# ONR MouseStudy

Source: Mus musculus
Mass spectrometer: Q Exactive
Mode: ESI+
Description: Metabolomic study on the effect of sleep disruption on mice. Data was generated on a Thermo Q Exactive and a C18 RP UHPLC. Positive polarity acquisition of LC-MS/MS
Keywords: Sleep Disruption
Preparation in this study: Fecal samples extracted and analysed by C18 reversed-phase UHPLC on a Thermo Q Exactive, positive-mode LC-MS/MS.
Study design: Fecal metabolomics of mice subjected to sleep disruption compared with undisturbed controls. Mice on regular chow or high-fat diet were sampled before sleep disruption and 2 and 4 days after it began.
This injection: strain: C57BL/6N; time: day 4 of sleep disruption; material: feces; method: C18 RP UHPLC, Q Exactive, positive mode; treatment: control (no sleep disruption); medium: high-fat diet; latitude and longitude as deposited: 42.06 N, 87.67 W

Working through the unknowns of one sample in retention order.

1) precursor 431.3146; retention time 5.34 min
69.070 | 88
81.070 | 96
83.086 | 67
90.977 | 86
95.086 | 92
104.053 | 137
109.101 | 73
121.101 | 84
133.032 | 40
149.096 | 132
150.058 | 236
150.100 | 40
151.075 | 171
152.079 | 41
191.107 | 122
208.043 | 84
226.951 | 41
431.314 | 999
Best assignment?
The ion is C25H44NaO4+. This ion alone may not settle the call.
Peaks: 69.070: C5H9+; 81.070: C6H9+; 83.086: C6H11+; 95.086: C7H11+; 109.101: C8H13+; 121.101: C9H13+; 149.096: C10H13O+; 151.075: C9H11O2+; 191.107: C12H15O2+; 431.314: C25H44NaO4+ (precursor)

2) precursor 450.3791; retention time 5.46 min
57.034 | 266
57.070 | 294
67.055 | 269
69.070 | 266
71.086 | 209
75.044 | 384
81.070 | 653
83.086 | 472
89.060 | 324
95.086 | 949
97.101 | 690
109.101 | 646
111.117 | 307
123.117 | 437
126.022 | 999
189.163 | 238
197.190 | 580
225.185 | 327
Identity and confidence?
Ion C24H52NO6+, likely [M+NH4]+ of C24H48O6; structure open.
Peaks: 57.034: C3H5O+; 57.070: C4H9+; 67.055: C5H7+; 69.070: C5H9+; 71.086: C5H11+; 75.044: C3H7O2+; 81.070: C6H9+; 83.086: C6H11+; 95.086: C7H11+; 97.101: C7H13+; 109.101: C8H13+; 111.117: C8H15+; 123.117: C9H15+; 189.163: C14H21+; 197.190: C13H25O+; 225.185: C14H25O2+

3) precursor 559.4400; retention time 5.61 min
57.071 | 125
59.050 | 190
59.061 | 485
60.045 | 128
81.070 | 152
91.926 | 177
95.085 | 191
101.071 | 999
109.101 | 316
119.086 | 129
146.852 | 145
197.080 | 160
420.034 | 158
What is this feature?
By mass alone: 119.086 C9H11+, 109.101 C8H13+, 101.071 C4H9N2O+, 81.070 C6H9+, 60.045 C2H6NO+, 59.061 C2H7N2+, 59.050 C3H7O+, 57.071 C4H9+. No formula scored well. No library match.

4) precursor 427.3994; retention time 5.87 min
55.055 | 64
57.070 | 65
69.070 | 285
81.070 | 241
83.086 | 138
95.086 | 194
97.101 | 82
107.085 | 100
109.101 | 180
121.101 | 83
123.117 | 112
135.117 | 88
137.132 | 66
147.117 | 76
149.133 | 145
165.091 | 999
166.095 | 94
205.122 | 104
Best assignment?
By mass alone: 149.133 C11H17+, 137.132 C10H17+, 135.117 C10H15+, 123.117 C9H15+, 121.101 C9H13+, 109.101 C8H13+, 107.085 C8H11+, 97.101 C7H13+, 95.086 C7H11+, 83.086 C6H11+, 81.070 C6H9+, 69.070 C5H9+, 57.070 C4H9+, 55.055 C4H7+. Candidate ion formulas, none certain: C24H51N4O2+ 0.09. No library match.

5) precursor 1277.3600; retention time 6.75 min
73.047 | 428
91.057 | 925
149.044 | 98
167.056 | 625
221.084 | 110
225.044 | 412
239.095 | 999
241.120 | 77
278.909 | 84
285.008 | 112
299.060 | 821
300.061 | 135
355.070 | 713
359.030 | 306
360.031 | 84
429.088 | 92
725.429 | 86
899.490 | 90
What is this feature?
Likely siloxane background ion.
